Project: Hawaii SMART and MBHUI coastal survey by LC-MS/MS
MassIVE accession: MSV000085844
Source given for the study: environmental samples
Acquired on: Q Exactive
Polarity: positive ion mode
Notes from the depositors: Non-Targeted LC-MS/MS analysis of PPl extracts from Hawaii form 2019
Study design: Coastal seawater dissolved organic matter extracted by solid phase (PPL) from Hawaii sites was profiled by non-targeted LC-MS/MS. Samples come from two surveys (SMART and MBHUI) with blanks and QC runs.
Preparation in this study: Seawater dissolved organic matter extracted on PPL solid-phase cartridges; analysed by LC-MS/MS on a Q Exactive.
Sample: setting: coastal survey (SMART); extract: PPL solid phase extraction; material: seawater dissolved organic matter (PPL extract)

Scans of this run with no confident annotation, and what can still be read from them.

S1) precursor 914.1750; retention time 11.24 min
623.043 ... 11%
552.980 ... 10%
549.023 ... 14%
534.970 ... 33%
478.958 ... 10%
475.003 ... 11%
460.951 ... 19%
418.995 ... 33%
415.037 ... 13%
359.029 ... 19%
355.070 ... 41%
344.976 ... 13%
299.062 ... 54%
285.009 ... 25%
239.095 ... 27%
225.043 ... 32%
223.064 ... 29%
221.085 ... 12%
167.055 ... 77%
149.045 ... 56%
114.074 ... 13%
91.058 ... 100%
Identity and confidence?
Reads as siloxane background ion. Confidence 0.95.

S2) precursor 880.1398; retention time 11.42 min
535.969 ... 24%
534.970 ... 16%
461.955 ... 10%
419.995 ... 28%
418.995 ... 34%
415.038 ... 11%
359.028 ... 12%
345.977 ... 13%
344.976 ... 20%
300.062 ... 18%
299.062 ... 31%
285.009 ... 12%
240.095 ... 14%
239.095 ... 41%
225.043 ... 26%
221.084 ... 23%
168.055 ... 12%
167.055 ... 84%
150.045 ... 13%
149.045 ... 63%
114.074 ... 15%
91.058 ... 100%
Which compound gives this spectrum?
By mass alone: 168.055 C10H6N3+, 149.045 C5H9O5+.

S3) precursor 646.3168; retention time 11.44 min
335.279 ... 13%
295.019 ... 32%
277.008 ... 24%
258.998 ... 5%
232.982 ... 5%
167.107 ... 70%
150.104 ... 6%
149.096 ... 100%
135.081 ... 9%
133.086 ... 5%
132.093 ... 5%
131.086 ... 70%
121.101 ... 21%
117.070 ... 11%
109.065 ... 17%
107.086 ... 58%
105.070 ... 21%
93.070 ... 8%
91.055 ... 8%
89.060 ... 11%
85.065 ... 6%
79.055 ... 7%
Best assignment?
By mass alone: 149.096 C10H13O+, 135.081 C9H11O+, 131.086 C10H11+, 121.101 C9H13+, 117.070 C9H9+, 109.065 C7H9O+, 107.086 C8H11+, 105.070 C8H9+, 93.070 C7H9+, 91.055 C7H7+, 89.060 C4H9O2+, 85.065 C5H9O+, 79.055 C6H7+.

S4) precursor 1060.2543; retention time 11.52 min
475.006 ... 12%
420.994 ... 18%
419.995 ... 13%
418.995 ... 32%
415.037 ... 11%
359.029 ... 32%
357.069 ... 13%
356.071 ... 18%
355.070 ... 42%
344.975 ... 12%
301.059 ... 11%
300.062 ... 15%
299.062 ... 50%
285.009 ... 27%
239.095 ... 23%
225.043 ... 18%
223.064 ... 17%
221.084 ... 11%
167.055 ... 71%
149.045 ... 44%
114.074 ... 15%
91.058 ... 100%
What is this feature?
Reads as siloxane background ion. Confidence 0.95.

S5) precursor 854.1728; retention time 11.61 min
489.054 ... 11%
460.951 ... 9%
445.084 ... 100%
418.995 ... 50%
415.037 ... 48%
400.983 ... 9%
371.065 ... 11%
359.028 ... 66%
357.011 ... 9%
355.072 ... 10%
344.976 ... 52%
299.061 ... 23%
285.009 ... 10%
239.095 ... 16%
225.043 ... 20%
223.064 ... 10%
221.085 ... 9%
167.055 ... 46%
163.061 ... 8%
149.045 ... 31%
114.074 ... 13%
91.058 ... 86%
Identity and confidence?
Reads as siloxane background ion. Confidence 0.95.

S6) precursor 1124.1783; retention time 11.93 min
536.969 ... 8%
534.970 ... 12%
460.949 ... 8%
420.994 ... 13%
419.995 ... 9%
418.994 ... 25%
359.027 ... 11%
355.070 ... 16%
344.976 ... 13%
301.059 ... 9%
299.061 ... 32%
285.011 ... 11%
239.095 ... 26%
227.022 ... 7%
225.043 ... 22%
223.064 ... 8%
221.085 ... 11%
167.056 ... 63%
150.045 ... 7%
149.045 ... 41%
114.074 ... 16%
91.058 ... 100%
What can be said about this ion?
Reads as siloxane background ion. Confidence 0.95.

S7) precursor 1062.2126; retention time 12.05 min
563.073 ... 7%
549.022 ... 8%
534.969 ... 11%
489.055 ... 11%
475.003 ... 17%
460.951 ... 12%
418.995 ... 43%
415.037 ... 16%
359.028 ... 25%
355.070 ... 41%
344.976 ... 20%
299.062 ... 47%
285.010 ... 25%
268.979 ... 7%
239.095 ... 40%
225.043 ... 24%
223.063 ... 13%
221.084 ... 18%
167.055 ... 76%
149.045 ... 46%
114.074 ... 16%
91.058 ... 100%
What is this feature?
Reads as siloxane background ion. Confidence 0.95.

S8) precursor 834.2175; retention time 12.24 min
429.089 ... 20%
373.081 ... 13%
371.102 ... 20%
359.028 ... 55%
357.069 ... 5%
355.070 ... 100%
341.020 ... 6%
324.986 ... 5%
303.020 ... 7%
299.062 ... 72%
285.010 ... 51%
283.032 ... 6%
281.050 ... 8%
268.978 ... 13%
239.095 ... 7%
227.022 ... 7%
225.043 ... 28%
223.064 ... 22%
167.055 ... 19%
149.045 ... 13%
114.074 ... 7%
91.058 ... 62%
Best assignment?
Reads as siloxane background ion. Confidence 0.95.

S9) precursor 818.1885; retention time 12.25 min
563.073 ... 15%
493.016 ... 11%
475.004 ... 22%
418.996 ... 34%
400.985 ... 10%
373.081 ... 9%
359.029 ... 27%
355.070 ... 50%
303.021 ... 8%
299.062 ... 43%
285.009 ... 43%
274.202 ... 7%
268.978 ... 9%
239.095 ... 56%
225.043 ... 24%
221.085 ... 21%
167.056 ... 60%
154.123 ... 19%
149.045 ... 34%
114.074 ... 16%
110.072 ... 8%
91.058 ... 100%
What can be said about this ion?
Reads as siloxane background ion. Confidence 0.95.

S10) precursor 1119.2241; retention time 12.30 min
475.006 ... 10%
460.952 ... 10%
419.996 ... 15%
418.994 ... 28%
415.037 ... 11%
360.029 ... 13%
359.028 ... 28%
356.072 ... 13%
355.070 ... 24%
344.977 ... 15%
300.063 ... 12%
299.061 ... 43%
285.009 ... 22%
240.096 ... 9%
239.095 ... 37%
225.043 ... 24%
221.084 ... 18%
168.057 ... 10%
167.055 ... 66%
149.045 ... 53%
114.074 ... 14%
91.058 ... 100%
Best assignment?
Reads as siloxane background ion. Confidence 0.95.

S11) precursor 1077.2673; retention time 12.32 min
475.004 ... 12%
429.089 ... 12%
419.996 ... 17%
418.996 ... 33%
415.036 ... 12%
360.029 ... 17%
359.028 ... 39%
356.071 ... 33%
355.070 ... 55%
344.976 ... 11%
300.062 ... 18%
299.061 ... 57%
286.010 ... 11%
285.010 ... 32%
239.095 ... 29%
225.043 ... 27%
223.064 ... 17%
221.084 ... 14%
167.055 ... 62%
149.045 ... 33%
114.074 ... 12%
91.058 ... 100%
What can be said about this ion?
Reads as siloxane background ion. Confidence 0.95.

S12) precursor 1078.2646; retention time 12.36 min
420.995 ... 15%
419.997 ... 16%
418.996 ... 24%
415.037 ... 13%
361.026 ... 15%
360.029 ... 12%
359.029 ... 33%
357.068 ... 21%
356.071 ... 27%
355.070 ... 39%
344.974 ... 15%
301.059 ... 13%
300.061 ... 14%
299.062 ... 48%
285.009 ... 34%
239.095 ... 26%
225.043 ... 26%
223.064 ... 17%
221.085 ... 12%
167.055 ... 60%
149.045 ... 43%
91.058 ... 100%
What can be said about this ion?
Reads as siloxane background ion. Confidence 0.95.

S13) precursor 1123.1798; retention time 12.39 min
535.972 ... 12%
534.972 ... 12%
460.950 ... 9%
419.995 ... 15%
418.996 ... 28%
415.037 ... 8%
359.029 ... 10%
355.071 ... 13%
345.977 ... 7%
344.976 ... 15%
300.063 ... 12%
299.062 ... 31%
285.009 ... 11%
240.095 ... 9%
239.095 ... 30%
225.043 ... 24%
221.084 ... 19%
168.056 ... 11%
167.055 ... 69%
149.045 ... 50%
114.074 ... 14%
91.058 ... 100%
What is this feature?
Reads as siloxane background ion. Confidence 0.95.

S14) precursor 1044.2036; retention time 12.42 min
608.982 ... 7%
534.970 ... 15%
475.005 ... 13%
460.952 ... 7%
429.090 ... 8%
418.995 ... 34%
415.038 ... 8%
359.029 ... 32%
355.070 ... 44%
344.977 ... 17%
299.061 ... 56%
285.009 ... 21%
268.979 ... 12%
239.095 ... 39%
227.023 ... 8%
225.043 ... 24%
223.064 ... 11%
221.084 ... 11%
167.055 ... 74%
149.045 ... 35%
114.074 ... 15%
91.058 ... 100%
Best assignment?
Reads as siloxane background ion. Confidence 0.95.

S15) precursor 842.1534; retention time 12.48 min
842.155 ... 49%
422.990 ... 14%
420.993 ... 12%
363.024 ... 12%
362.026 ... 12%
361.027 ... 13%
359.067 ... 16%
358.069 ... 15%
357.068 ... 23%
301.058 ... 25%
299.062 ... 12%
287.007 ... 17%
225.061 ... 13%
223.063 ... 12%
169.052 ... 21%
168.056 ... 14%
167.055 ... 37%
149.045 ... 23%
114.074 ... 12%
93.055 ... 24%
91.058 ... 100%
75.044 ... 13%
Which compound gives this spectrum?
By mass alone: 149.045 C5H9O5+, 93.055 C3H9O3+, 75.044 C3H7O2+.

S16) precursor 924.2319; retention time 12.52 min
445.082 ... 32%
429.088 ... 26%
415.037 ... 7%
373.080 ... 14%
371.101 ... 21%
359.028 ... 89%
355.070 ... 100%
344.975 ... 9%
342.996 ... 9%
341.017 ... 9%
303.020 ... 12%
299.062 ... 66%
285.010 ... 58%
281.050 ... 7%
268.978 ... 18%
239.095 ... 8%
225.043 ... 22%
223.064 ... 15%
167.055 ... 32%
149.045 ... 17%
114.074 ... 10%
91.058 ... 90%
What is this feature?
Reads as siloxane background ion. Confidence 0.95.

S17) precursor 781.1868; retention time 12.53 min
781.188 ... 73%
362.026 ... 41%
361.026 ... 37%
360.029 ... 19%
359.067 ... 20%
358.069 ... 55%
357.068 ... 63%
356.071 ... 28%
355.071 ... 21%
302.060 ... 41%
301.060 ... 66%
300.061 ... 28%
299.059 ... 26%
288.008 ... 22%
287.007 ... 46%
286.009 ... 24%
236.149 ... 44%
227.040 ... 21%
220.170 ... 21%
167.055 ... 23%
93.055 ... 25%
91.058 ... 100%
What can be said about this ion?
By mass alone: 93.055 C3H9O3+.

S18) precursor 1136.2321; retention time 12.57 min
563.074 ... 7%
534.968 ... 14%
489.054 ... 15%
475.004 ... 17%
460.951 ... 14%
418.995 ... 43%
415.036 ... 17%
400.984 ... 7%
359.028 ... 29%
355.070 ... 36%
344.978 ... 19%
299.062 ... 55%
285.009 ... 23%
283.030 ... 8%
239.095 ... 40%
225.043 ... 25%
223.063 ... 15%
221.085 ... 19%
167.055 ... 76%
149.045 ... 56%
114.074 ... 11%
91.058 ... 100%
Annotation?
Reads as siloxane background ion. Confidence 0.95.

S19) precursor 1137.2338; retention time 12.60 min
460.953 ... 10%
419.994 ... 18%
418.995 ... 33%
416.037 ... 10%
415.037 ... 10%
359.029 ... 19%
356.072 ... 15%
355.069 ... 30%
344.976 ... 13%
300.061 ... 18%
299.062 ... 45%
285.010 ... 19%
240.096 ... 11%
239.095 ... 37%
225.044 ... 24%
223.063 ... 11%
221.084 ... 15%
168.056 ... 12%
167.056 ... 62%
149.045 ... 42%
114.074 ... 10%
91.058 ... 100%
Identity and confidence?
Reads as siloxane background ion. Confidence 0.95.

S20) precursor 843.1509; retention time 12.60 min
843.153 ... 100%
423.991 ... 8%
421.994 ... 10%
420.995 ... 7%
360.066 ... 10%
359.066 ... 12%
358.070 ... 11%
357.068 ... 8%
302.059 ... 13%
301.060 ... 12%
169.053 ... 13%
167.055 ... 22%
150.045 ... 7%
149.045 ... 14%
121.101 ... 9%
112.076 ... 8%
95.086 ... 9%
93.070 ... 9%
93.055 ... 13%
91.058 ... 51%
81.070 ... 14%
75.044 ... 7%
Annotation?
By mass alone: 149.045 C5H9O5+, 121.101 C9H13+, 112.076 C6H10NO+, 95.086 C7H11+, 93.070 C7H9+, 93.055 C3H9O3+, 81.070 C6H9+, 75.044 C3H7O2+.

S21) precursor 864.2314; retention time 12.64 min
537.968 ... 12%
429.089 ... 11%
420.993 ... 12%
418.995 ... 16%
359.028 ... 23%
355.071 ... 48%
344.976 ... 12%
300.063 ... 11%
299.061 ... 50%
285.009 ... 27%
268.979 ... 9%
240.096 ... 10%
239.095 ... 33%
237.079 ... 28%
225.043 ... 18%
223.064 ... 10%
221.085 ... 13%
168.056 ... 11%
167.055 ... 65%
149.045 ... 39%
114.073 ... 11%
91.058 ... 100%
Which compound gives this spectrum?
By mass alone: 168.056 C10H6N3+, 149.045 C5H9O5+.

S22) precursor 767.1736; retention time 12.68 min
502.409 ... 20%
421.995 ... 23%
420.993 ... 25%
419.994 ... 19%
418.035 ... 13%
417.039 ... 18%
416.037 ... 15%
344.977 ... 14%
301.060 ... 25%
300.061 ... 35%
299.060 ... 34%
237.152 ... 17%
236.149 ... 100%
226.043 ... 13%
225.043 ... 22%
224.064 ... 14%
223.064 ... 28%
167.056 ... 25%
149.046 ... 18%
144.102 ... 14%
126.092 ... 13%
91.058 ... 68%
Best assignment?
By mass alone: 144.102 C7H14NO2+, 126.092 C7H12NO+.
